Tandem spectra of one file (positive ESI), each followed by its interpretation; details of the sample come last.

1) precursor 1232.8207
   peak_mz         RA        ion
   86.0598          4  C4H8NO+
  100.1118          4  C6H14N+
  114.0546         18 C5H8NO2+
  157.0967          9 C7H13N2O2+
  175.1072          5 C7H15N2O3+
  194.1170         27 C11H16NO2+
  212.1275          4
  213.1591          6 C11H21N2O2+
  271.1645          5 C13H23N2O4+
  283.1642          2
  340.2217          5 C17H30N3O4+
  368.2533          6 C19H34N3O4+
  453.3056         46
  454.3085          6
  481.3003         44
  482.3034          6
  608.3996        100
  609.4019         19
-> C62H110N11O14+; most likely C31H53N5O7 as [2M+NH4]+. No structure assigned. Likely class: Peptidomimetics. Another ion of the same compound would help confirm this. It comes off at 347 s.

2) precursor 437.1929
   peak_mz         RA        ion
   69.0699          1    C5H9+
   81.0697          1    C6H9+
   83.0490          5   C5H7O+
  107.0855          1   C8H11+
  139.0387         19  C7H7O3+
  140.0421          1
  149.0592          1  C9H9O2+
  155.0700          1 C8H11O3+
  169.0855          1 C9H13O3+
  181.0856          3 C10H13O3+
  187.0750          2 C12H11O2+
  191.1065          1 C12H15O2+
  213.0907          2 C14H13O2+
  215.1061          3 C14H15O2+
  239.1063          2 C16H15O2+
  247.1318          2 C15H19O3+
  251.1259          1 C12H20NaO4+
  257.1161          2 C16H17O3+
  303.1194          3 C15H20NaO5+
  353.1380          2 C21H21O5+ (C3H9NaO lost)
  419.2611          1
  437.1923        100 C24H30NaO6+ precursor
-> Ion formula probably C24H30NaO6+. It comes off at 343 s.

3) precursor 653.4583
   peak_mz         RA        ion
   58.0653         15   C3H8N+
   86.0597         10  C4H8NO+
  100.1119         15  C6H14N+
  114.0547         46 C5H8NO2+
  157.0968         33 C7H13N2O2+
  175.1074         10 C7H15N2O3+
  182.1171          5 C10H16NO2+
  187.0750          8 C12H11O2+
  194.1172         75 C11H16NO2+
  211.0747          6 C14H11O2+
  212.1275         12 C11H18NO3+
  213.1593         15 C11H21N2O2+
  224.1641          5 C13H22NO2+
  271.1650         13 C13H23N2O4+
  340.2206         11
  368.2542         13 C19H34N3O4+
  453.3059         84 C23H41N4O5+
  454.3093         12
  481.3008         76 C24H41N4O6+
  482.3046          9
  608.4001        100 C31H54N5O7+ (C2H7N lost)
  609.4019         18
-> Ion formula probably C33H61N6O7+. It comes off at 347 s.

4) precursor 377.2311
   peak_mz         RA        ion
   81.0697         24    C6H9+
   86.0599         31
   95.0489         57   C6H7O+
   95.0853         32   C7H11+
  103.0864         36
  107.0853         26   C8H11+
  109.1008         16   C8H13+
  123.0437         90  C7H7O2+
  125.0593         16  C7H9O2+
  155.0699         38 C8H11O3+
  201.0907         17 C13H13O2+
  205.1585         35 C14H21O+
  211.1113         17
  223.1687         50 C14H23O2+
  281.1896         24 C20H25O+ (C2H8O4 lost)
  299.1996         21 C20H27O2+ (C2H6O3 lost)
  309.1841         42 C21H25O2+ (CH8O3 lost)
  327.1942         37 C21H27O3+ (CH6O2 lost)
  341.2099         22 C22H29O3+ (2 H2O lost)
  345.2064         21 C21H29O4+ (CH4O lost)
  359.2207         46 C22H31O4+ (H2O lost)
  377.2322        100 C22H33O5+ precursor
-> C22H33O5+; most likely C22H32O5 as [M+H]+. No structure assigned. Likely class: Prenol lipids. It comes off at 342 s.

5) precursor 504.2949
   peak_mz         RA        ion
   69.0698         11    C5H9+
   79.0541         19    C6H7+
   81.0698         10    C6H9+
   83.0854         17   C6H11+
   91.0540         10    C7H7+
   93.0697         26    C7H9+
   95.0854         15   C7H11+
  105.0697         13    C8H9+
  109.1010          9   C8H13+
  111.0802          9  C7H11O+
  119.0853         23   C9H11+
  121.1010        100   C9H13+
  133.1009         13  C10H13+
  135.0438         24  C8H7O2+
  145.1010         11  C11H13+
  147.1165         16  C11H15+
  149.0959          8 C10H13O+
  159.1164         24  C12H15+
  161.1321          9  C12H17+
  175.0961         12 C8H15O4+
  257.1895         12 C18H25O+
  275.2000         77 C18H27O2+
-> Ion formula probably C28H42NO7+. It comes off at 350 s.

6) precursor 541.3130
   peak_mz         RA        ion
  187.0750          7 C12H11O2+
  245.0775          3 C12H14NaO4+
  246.0857          1
  247.0934         48 C12H16NaO4+
  248.0971          3
  299.1959          2
  300.2047          1
  317.2077         12 C18H30NaO3+
  318.2115          1
  329.1712          3 C18H26NaO4+
  347.1818          9 C18H28NaO5+
  348.1857          1
  498.0580          1
  499.0640          3
  499.3005          1
  500.3074          1
  506.1229          2
  509.1074          1
  523.3015         11 C30H44NaO6+ (H2O lost)
  524.1330          2
  524.3080          2
  541.3123        100 C30H46NaO7+ precursor
-> Ion formula probably C30H46NaO7+. It comes off at 353 s.

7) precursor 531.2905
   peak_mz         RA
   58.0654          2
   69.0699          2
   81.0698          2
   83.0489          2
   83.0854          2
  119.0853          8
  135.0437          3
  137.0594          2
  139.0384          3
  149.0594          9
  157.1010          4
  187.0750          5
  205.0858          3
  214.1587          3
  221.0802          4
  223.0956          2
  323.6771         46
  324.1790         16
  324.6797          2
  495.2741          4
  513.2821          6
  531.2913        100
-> Small ions: 157.1010 C12H13+, 139.0384 C7H7O3+, 137.0594 C8H9O2+, 119.0853 C9H11+, 83.0489 C5H7O+, 81.0698 C6H9+, 69.0699 C5H9+. Formula: undetermined. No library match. It comes off at 348 s.

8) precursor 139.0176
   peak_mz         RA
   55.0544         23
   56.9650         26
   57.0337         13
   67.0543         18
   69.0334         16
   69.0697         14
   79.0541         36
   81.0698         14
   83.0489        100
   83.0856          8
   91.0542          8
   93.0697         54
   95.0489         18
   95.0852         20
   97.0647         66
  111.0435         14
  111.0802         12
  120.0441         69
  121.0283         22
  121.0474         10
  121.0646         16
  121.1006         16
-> Small ions: 57.0337 C3H5O+, 55.0544 C4H7+. Formula: undetermined. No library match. It comes off at 352 s.

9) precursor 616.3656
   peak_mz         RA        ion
  100.1120          2  C6H14N+
  143.0851          1  C11H11+
  157.1008          4  C12H13+
  158.1084          1
  166.1219          1 C10H16NO+
  183.0741          1 C6H12N2NaO3+
  187.0750          2 C12H11O2+
  194.1176          2 C11H16NO2+
  240.1741         13 C17H22N+
  300.1944          1 C19H26NO2+
  301.1876          2 C16H26N2NaO2+
  310.1726          1 C13H25N3NaO4+
  323.6766          1
  347.1934          1 C17H28N2NaO4+
  358.2097          1 C18H29N3NaO3+
  360.2245          6
  361.2290          1
  419.1745          7
  420.1771          1
  456.2825          1 C24H39N3NaO4+
  588.3721          2 C29H51N5NaO6+ (CO lost)
  616.3658        100 C30H51N5NaO7+ precursor
-> Ion formula probably C30H51N5NaO7+. Likely class: Peptidomimetics. This scan alone may not settle the call. It comes off at 347 s.

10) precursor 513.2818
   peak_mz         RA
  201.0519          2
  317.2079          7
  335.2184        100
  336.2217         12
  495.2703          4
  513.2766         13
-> Ion formula probably C30H41O7+. This scan alone may not settle the call. It comes off at 353 s.

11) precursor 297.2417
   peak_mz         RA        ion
   67.0542         75    C5H7+
   69.0698         34    C5H9+
   71.0854         35   C5H11+
   81.0697        100    C6H9+
   83.0854         28   C6H11+
   93.0697         76    C7H9+
   95.0853         89   C7H11+
   99.0803         37  C6H11O+
  107.0853         80   C8H11+
  109.1010         45   C8H13+
  113.0958         25  C7H13O+
  121.1009         78   C9H13+
  131.0853         34  C10H11+
  135.0802         37  C9H11O+
  135.1166         41  C10H15+
  149.0958         66 C10H13O+
  163.1114         34 C11H15O+
  167.1063         27 C10H15O2+
  219.2103         26 C16H27+ (C2H6O3 lost)
  243.2103         34 C18H27+ (3 H2O lost)
  261.2208         38 C18H29O+ (2 H2O lost)
  279.2313         99 C18H31O2+ (H2O lost)
-> Ion formula C18H33O3+; adduct and structure open. This scan alone may not settle the call. It comes off at 344 s.

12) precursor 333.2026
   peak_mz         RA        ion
   69.0699          2    C5H9+
   81.0697          2    C6H9+
   83.0853          1   C6H11+
   93.0700          1    C7H9+
   95.0854          3   C7H11+
  107.0855          2   C8H11+
  109.1011          2   C8H13+
  121.1008          2   C9H13+
  135.1167          4  C10H15+
  147.0439          1  C9H7O2+
  151.0727         30 C7H12NaO2+
  152.0759          1
  187.0749          1
  191.1787          2  C14H23+
  205.1196         12 C11H18NaO2+
  270.0416          6
  287.1057          1
  288.0522          6
  293.0577          9
  311.0685          3
  315.1003          3
  333.2028        100 C18H30NaO4+ precursor
-> Ion formula probably C18H30NaO4+. It comes off at 345 s.

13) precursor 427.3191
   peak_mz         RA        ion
   81.0698         22    C6H9+
   83.0854         20   C6H11+
   91.0540         15    C7H7+
   95.0854         32   C7H11+
  105.0697         37    C8H9+
  107.0853         22   C8H11+
  109.1010         13   C8H13+
  119.0853         26   C9H11+
  121.1009         22   C9H13+
  123.1166         18   C9H15+
  135.1168         13  C10H15+
  161.1321        100  C12H17+
  168.1015         47
  175.1475         22  C13H19+
  187.0751         14 C12H11O2+
  189.1271         23 C13H17O+
  193.1584         15 C13H21O+
  215.1427         21 C15H19O+
  261.1844         25 C17H25O2+
  267.1736         14 C19H23O+
  409.3111         60
  410.3130         13
-> C28H43O3+; most likely C28H42O3 as [M+H]+. No structure assigned. It comes off at 350 s.

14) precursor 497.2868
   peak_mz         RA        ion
   67.0542          1
   81.0696          1    C6H9+
   93.0699          1
   95.0854          1   C7H11+
   99.0439          3  C5H7O2+
  109.0646          1   C7H9O+
  135.0438          3  C8H7O2+
  137.0597          2  C8H9O2+
  147.0438          2  C9H7O2+
  159.0798          1 C11H11O+
  161.0593          1
  175.0752          1
  187.0750          6 C12H11O2+
  188.0785          3
  203.0697          2 C12H11O3+
  205.0856          2 C12H13O3+
  221.0796          1
  371.2183         23 C21H32NaO4+
  372.2217          3
  412.2447          1
  479.2845          1
  497.2867        100 C28H42NaO6+ precursor
-> Ion formula probably C28H42NaO6+. It comes off at 355 s.

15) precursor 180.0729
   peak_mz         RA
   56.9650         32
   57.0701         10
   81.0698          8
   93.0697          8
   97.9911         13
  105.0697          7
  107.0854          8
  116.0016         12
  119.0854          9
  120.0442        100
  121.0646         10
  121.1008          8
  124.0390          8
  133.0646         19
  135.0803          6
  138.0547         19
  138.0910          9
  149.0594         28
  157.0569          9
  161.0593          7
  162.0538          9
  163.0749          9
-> Ion formula probably C10H11O3+. What was isolated is the M+1 isotope of that ion. It comes off at 348 s.

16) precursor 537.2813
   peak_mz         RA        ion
   81.0698          1
  135.0425          2
  149.0594          2  C9H9O2+
  150.0649          4
  187.0752          3 C12H11O2+
  205.0852          2
  227.0678          2 C12H12NaO3+
  245.0781          9 C12H14NaO4+
  257.1140          3 C14H18NaO3+
  314.1838          4
  315.1921         44 C18H28NaO3+
  316.1956          9
  317.2061          2
  333.2030          5 C18H30NaO4+
  334.2087          2
  335.2184         10 C18H32NaO4+
  463.2445          9 C27H36NaO5+ (C3H6O2 lost)
  464.2468          2
  497.2858          5
  519.2701          5 C30H40NaO6+ (H2O lost)
  520.2738          1
  537.2812        100 C30H42NaO7+ precursor
-> Ion formula probably C30H42NaO7+. It comes off at 358 s.
Ranked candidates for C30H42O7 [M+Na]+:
- Cucurbitacin I, CC(C)(O)C=CC(=O)C(C)(O)C1C(O)CC2(C)C3CC=C4C(C=C(O)C(=O)C4(C)C)C3(C)C(=O)CC12C: 0.12
- not listed: 0.88

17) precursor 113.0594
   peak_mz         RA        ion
   53.0025          2
   67.0542          3
   68.0494          2
   69.0334         65 C4H5O+ (C2H4O lost)
   69.0698          3 C5H9+ (CO2 lost)
   70.0287          3
   70.0367          2
   70.0651          4
   71.0492          2
   72.0807          1
   79.0542          4
   96.0079          2
   96.0806          8
   97.0646          1
  113.0595        100 C6H9O2+ precursor
-> [M+H-H2O]+ of C6H10O3; best candidate, uncertain: (Hydroxyethyl)methacrylate, C=C(C)C(=O)OCCO. It comes off at 350 s.
Ranked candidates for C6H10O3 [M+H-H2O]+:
- (Hydroxyethyl)methacrylate, C=C(C)C(=O)OCCO: 0.67
- not listed: 0.33

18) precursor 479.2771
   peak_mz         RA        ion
   81.0698         13    C6H9+
   97.0647         12   C6H9O+
  109.0646         25   C7H9O+
  137.0595         49  C8H9O2+
  139.0751         25 C8H11O2+
  159.0802         14 C11H11O+
  165.1271         20 C11H17O+
  187.0750        100 C12H11O2+
  211.0750         18 C14H11O2+
  213.0905         13 C14H13O2+
  225.0907         12 C15H13O2+
  275.2000         13 C18H27O2+
  283.1685         15 C19H23O2+
  293.2105         61 C18H29O3+
  306.2784         80
  307.2817         25
  309.1842         25 C21H25O2+
  323.6772         26
  437.1924         14
  443.2570         21
  461.2676         29
  479.2775         44 C28H40NaO5+ precursor
-> Ion formula probably C28H40NaO5+. Another ion of the same compound would help confirm this. It comes off at 353 s.

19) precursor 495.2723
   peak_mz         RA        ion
   71.0854          3
   81.0697          2
   99.0802          3  C6H11O+
  109.0646          3   C7H9O+
  135.1166          2
  137.0595          6  C8H9O2+
  159.0802          8 C11H11O+
  184.0730         11 C9H12O4+•
  187.0750         65 C12H11O2+
  188.0785          5
  198.1124          3
  241.0839          2
  273.1845          3
  291.1945          4 C18H27O3+
  309.2055          5 C18H29O4+
  335.2188          2
  345.1464          2
  347.1814          4 C18H28NaO5+
  363.1582          2
  459.2539          2
  477.2669          4
  495.2710        100 C28H40NaO6+ precursor
-> Ion formula probably C28H40NaO6+. Another ion of the same compound would help confirm this. It comes off at 357 s.

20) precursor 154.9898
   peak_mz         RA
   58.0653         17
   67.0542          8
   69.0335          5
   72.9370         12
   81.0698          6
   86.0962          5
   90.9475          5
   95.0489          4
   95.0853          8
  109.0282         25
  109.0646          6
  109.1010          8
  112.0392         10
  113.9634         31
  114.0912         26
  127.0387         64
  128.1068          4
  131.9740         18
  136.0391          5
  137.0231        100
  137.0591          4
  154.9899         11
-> Reads as iron adduct ion (FeC4H7N2O+). This scan alone may not settle the call. It comes off at 350 s.

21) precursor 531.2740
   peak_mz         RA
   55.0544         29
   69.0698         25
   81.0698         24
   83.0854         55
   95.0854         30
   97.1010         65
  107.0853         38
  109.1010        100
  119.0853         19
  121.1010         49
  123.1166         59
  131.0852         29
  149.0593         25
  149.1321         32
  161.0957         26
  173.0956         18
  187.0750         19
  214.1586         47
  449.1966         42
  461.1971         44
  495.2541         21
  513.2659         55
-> Precursor loses 2 H2O to 495.2541. Formula candidates: C21H43N2O13+ (score 0.62, explains 100%); C34H35N4O2+ (score 0.37, explains 94%). If right, neutral C21H42N2O13, [M+H]+. Under C21H43N2O13+: fragments: 513.2659 C21H41N2O12+, 495.2541 C21H39N2O11+, 461.1971 C16H33N2O13+, 449.1966 C15H33N2O13+, 214.1586 C15H20N+, 187.0750 C12H11O2+, 173.0956 C12H13O+, 161.0957 C11H13O+, 149.1321 C11H17+, 149.0593 C9H9O2+, 131.0852 C10H11+, 123.1166 C9H15+, 121.1010 C9H13+, 119.0853 C9H11+, 109.1010 C8H13+, 107.0853 C8H11+, 97.1010 C7H13+, 95.0854 C7H11+, 83.0854 C6H11+, 81.0698 C6H9+, 69.0698 C5H9+, 55.0544 C4H7+. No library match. It comes off at 341 s.

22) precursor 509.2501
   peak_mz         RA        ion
   69.0699          5    C5H9+
   81.0697          3
   83.0853          2
   93.0696          2
   95.0853          4
  121.1006          2
  149.0592          2
  187.0748          4
  217.0466         42 C10H10NaO4+
  227.1061          3
  297.1821          7 C18H26NaO2+
  315.1921        100 C18H28NaO3+
  316.1953         11
  450.2601         10
  468.2713          2
  492.1815          3
  509.2459          9 C28H38NaO7+ precursor
-> C28H38NaO7+; most likely C28H38O7 as [M+Na]+. No structure assigned. It comes off at 351 s.

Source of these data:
Organism or sample type: Alternaria
Acquired on: Q Exactive
Material: fungal culture extract
Time: 3 weeks
Method: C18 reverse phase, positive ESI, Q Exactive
Extract: ethyl acetate
Title: Chemical and Genetic Fungal Diversity
